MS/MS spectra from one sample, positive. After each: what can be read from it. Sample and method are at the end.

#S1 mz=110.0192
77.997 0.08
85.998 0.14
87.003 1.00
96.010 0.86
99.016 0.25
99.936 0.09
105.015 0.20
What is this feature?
Likely magnesium adduct ion: MgC2H7O2Na+. RT = 2.1 min

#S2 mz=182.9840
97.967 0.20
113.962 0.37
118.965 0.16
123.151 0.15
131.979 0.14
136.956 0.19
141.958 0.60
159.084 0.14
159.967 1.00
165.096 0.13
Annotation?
Reads as inorganic or metal-containing ion. A better scan would help confirm this. RT = 2.1 min

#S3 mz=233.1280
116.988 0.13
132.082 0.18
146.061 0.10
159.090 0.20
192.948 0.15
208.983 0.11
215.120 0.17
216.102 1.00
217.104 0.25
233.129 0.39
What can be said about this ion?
Ion C13H17N2O2+, likely [M+H]+ of C13H16N2O2; structure open. RT = 2.1 min

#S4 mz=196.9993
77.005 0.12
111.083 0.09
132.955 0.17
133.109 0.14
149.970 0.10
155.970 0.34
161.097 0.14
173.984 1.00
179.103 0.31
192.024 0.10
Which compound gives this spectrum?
Reads as inorganic or metal-containing ion. A better scan would help confirm this. RT = 2.1 min

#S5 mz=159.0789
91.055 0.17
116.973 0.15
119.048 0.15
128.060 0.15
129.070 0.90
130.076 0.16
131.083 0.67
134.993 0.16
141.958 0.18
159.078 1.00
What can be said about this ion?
Best ion formula, uncertain: C11H11O+. A better scan would help confirm this. RT = 2.2 min

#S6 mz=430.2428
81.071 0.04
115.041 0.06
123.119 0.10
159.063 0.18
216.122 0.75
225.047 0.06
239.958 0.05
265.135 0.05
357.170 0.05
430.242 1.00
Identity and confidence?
Best ion formula, uncertain: C21H36NO8+. A better scan would help confirm this. RT = 2.2 min.
Fragment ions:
216.122 C10H18NO4+
430.242 C21H36NO8+ (precursor)

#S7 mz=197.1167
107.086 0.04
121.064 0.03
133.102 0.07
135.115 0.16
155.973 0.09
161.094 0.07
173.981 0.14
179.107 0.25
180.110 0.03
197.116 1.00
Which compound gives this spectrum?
[M+H]+ of C11H16O3, probably Loliolide, CC1(C)CC(O)CC2(C)OC(=O)C=C12. RT = 2.2 min.
Candidates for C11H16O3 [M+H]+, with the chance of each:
Loliolide, CC1(C)CC(O)CC2(C)OC(=O)C=C12 (0.83)
not listed (0.17)
Fragment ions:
107.086 C8H11+ (C3H6O3 lost)
121.064 C8H9O+ (C3H8O2 lost)
135.115 C10H15+ (CH2O3 lost)
161.094 C11H13O+ (2 H2O lost)
179.107 C11H15O2+ (H2O lost)
197.116 C11H17O3+ (precursor)

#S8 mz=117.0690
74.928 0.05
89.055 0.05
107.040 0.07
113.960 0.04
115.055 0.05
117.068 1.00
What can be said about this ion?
Composition C9H9+; not identified further. A better scan would help confirm this. RT = 2.3 min

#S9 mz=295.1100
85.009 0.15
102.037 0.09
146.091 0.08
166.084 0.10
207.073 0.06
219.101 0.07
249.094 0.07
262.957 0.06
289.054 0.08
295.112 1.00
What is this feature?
Ranked ion formulas (unconfirmed): C14H19N2O3S+ (53% of fragment height). RT = 2.3 min

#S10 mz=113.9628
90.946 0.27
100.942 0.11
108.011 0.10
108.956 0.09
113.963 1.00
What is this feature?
Reads as inorganic or metal-containing ion. RT = 2.3 min

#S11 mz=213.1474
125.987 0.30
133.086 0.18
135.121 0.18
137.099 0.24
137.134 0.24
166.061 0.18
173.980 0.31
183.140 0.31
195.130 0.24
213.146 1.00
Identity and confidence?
Composition C12H21O3+; not identified further. A better scan would help confirm this. Much of the strong signal is not assigned to this ion. RT = 2.4 min

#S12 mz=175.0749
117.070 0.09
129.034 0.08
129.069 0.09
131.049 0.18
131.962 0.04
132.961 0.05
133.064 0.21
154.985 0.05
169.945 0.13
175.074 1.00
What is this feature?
Ion C11H11O2+, likely [M+H]+ of C11H10O2; structure open. RT = 2.4 min

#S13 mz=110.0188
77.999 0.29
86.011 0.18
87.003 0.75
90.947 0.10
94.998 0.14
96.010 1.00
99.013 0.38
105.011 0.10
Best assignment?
Likely magnesium adduct ion: MgC2H7O2Na+. RT = 2.4 min

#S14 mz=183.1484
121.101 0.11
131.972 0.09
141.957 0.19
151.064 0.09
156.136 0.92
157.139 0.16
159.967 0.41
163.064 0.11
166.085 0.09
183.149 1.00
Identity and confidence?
Ion C10H19N2O+, likely [M+H]+ of C10H18N2O; structure open. A better scan would help confirm this. RT = 2.5 min.
Fragment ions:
121.101 C9H13+ (CH6N2O lost)
156.136 C9H18NO+ (HCN lost)
183.149 C10H19N2O+ (precursor)

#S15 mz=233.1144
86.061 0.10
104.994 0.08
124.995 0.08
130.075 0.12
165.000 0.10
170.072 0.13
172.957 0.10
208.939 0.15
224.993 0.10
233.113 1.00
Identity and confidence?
Composition C12H18NaO3+; not identified further. Another ion of the same compound would help confirm this. RT = 2.5 min

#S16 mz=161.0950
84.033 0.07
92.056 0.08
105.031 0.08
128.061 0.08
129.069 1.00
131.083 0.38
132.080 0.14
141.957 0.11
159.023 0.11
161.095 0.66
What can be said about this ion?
Ion C11H13O+, likely [M+H]+ of C11H12O; structure open. A better scan would help confirm this. RT = 2.6 min.
Candidates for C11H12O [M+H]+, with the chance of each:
1-methoxy-6-methyl-1H-indene, COC1C=Cc2ccc(C)cc21 (0.13)
2-(2,3-dihydro-1H-inden-4-yl)oxirane, c1cc2c(c(C3CO3)c1)CCC2 (0.03)
not listed (0.84)
Fragment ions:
129.069 C10H9+ (CH4O lost)
131.083 C10H11+ (CH2O lost)
161.095 C11H13O+ (precursor)

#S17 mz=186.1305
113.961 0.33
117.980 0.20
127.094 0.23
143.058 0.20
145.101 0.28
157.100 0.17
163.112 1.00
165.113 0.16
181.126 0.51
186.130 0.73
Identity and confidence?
No annotation. RT = 2.6 min

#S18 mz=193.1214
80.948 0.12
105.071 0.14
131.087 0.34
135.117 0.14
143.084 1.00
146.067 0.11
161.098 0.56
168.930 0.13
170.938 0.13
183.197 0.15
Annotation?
Composition C12H17O2+; not identified further. RT = 2.7 min

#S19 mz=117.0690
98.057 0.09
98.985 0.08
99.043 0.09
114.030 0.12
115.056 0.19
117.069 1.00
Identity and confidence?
Composition C9H9+; not identified further. A better scan would help confirm this. RT = 2.7 min

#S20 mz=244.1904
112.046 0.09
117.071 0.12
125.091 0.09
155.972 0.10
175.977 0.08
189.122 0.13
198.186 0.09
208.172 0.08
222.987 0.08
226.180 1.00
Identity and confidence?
Ion C13H26NO3+, likely [M+H]+ of C13H25NO3; structure open. RT = 2.7 min.
Candidates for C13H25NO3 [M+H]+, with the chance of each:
N-Undecanoylglycine, CCCCCCCCCCC(=O)NCC(=O)O (0.11)
not listed (0.89)
Fragment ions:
226.180 C13H24NO2+ (H2O lost)

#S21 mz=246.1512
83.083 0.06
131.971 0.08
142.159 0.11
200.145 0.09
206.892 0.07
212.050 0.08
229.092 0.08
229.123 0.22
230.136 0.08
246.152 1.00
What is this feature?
Composition C12H24NO2S+; not identified further. A better scan would help confirm this. RT = 2.8 min

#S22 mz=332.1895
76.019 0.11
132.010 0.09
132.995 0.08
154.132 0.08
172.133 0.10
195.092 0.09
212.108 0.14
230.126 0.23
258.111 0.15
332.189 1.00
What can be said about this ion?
Low-mass fragments fit 172.133 C9H18NO2+. RT = 2.8 min

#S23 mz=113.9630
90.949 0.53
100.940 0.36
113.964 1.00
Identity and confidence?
Likely iron adduct ion: FeC2H4NO+. A better scan would help confirm this. RT = 2.9 min

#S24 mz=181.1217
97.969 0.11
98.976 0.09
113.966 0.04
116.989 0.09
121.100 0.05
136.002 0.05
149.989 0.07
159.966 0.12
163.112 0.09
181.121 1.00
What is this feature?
Ion C11H17O2+, likely [M+H]+ of C11H16O2; structure open. RT = 2.9 min

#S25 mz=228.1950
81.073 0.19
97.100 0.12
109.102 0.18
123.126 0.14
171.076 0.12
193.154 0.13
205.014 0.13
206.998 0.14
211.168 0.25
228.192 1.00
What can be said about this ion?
Neutral losses: NH3 to 211.168. Low-mass fragments fit 97.100 C7H13+. RT = 3.0 min

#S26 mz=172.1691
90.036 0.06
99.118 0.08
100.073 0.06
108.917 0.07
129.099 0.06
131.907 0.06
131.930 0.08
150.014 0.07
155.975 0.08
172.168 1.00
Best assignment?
Ion C10H22NO+, likely [M+H]+ of C10H21NO; structure open. RT = 3.0 min

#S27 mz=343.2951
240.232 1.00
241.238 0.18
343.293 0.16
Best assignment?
Composition C19H39N2O3+; not identified further. A better scan would help confirm this. RT = 3.0 min.
Fragment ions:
240.232 C15H30NO+
343.293 C19H39N2O3+ (precursor)

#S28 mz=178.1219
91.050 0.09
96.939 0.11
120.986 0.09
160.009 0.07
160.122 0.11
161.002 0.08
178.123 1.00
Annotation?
Best ion formula, uncertain: C11H16NO+. RT = 3.1 min

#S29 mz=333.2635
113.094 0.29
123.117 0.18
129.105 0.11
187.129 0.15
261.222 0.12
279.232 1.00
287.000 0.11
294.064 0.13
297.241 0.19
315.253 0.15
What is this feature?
Composition C18H37O5+; not identified further. RT = 3.2 min

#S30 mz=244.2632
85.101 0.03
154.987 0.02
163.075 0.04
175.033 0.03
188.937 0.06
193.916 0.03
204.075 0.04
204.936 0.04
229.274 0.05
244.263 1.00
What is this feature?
Best ion formula, uncertain: C15H34NO+. RT = 3.2 min

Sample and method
Source: Mus musculus
Mass spectrometer: maXis
Sample metadata: health: autism spectrum disorder model
Project: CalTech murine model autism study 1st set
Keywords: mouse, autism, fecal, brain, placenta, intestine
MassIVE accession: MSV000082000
